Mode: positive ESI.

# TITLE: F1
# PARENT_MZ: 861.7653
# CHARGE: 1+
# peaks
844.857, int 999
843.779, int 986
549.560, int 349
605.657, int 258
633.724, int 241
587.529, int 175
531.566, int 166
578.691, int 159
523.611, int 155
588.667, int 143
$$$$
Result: Ion formula probably C53H101N2O6+. This ion alone may not settle the call. Observed at 4186 s.

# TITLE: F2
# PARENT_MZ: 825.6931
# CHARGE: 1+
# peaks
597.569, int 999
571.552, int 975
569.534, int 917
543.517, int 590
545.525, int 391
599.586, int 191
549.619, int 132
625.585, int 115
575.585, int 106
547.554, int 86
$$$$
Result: Composition C51H94NaO6+; not identified further. A better scan would help confirm this. Observed at 4185 s.

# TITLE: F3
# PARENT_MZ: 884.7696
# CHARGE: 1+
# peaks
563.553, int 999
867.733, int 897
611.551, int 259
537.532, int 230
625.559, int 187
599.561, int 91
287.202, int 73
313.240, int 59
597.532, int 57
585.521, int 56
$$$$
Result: Ion formula probably C56H102NO6+. A better scan would help confirm this. Observed at 4200 s.

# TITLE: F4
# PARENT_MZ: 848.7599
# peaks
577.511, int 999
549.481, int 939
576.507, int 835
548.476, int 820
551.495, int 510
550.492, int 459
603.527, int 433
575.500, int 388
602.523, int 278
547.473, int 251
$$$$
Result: Composition C53H100NO6+; not identified further. What was isolated is the M+2 isotope of that ion. Observed at 4182 s.

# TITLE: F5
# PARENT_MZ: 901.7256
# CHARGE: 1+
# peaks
901.725, int 999 = precursor
645.486, int 228 = C41H66NaO4+
551.503, int 123
623.504, int 93
573.485, int 83
351.230, int 63 = C22H32NaO2+
95.085, int 19 = C7H11+
617.453, int 18 = C39H62NaO4+
673.519, int 17 = C43H70NaO4+
602.516, int 16
$$$$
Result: Ion formula probably C57H98NaO6+. Observed at 4209 s.

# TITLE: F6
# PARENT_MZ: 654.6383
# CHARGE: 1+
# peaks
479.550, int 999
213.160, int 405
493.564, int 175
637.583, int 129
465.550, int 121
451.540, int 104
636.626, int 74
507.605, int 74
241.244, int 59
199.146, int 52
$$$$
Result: Ion formula probably C41H84NO4+. A better scan would help confirm this. Some main peaks are unassigned, so the spectrum may be mixed. Observed at 4193 s.

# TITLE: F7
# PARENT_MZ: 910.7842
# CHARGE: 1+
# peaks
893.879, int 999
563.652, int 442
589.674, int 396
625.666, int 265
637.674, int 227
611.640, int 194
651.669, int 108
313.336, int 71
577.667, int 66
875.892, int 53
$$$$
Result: Ion formula probably C58H104NO6+. Observed at 4201 s.

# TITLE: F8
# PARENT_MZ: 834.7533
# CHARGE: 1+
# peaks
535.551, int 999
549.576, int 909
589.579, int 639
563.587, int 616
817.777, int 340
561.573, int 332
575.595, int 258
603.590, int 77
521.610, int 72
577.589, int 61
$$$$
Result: Ion formula probably C52H100NO6+. Observed at 4200 s.

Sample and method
Sample origin: Homo sapiens
Mass spectrometer: LTQ Orbitrap Velos
Material: Calu-3 2B4 cells
Treatment: icMERS-CoV infection
Method: lipidomics, positive mode
Time: 24 hours
Study: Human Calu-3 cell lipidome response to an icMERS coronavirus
